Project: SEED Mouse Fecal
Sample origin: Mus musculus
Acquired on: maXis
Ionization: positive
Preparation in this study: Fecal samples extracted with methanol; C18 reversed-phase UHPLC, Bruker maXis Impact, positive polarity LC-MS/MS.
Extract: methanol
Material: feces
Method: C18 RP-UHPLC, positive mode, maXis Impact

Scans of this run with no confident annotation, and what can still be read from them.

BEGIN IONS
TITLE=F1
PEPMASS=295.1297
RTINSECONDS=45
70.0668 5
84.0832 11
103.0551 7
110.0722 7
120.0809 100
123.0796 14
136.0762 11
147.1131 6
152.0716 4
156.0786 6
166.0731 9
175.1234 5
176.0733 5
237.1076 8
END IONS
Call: Fragments: 175.1234 C11H15N2+, 147.1131 C6H15N2O2+, 136.0762 C8H10NO+, 123.0796 C8H11O+, 120.0809 C8H10N+, 103.0551 C8H7+. Ion formula probably C14H19N2O5+.

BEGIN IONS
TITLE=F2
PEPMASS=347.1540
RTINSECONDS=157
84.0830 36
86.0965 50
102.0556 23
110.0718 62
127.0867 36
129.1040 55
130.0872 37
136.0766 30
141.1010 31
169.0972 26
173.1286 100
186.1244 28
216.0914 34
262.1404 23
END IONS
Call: Tentative formulas, best first: C17H23N4O2S+ (score 0.18, explains 87%). Low-mass fragments fit 129.1040 C6H13N2O+, 102.0556 C4H8NO2+, 86.0965 C5H12N+. Possible markers: 86.0965 (leucine or isoleucine immonium).

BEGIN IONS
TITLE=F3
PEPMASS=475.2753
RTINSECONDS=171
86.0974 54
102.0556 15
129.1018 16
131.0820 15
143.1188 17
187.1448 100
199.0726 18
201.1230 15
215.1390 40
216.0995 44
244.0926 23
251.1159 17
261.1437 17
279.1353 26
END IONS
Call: Low-mass fragments fit 102.0556 C4H8NO2+, 86.0974 C5H12N+. Possible markers: 86.0974 (leucine or isoleucine immonium).

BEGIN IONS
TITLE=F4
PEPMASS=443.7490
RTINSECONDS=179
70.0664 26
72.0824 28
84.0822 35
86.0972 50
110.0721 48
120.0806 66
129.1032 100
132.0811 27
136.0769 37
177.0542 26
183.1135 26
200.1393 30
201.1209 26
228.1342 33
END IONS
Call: Low-mass fragments fit 86.0972 C5H12N+, 84.0822 C5H10N+, 72.0824 C4H10N+. Possible markers: 86.0972 (leucine or isoleucine immonium), 84.0822 (lysine or pipecolate immonium).

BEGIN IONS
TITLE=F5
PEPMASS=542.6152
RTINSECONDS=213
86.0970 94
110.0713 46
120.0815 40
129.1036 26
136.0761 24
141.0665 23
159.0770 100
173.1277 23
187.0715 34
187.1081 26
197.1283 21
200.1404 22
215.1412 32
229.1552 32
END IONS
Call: Low-mass fragments fit 86.0970 C5H12N+. Possible markers: 86.0970 (leucine or isoleucine immonium).

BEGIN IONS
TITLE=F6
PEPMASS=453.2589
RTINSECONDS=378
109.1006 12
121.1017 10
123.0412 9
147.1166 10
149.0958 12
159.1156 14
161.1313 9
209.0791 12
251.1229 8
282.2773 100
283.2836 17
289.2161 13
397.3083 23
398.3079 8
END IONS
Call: Unknown.

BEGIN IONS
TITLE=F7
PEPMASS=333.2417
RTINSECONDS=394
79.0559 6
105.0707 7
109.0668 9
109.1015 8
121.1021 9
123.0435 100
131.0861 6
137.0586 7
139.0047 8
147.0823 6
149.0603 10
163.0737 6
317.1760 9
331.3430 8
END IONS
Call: Assigned ions: 149.0603 C9H9O2+, 123.0435 C7H7O2+, 109.0668 C7H9O+. C21H33O3+; most likely C21H32O3 as [M+H]+. No structure assigned.

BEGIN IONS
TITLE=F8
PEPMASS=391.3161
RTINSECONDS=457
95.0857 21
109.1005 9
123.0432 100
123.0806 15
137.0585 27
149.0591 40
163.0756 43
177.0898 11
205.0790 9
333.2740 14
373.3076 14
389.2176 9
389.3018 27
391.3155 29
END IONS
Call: Precursor loses H2O to 373.3076.

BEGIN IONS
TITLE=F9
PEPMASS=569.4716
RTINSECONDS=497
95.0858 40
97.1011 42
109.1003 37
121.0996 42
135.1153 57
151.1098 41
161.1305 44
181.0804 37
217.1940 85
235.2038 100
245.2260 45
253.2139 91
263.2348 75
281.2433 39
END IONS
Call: Ion formula probably C34H65O6+. This ion alone may not settle the call.

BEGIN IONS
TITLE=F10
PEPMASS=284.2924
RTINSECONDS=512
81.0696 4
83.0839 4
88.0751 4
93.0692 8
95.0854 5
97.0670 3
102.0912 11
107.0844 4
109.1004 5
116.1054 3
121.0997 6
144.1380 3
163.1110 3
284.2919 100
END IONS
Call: Fragment formulas: 121.0997 C9H13+, 102.0912 C5H12NO+, 93.0692 C7H9+. Ion formula probably C18H38NO+.
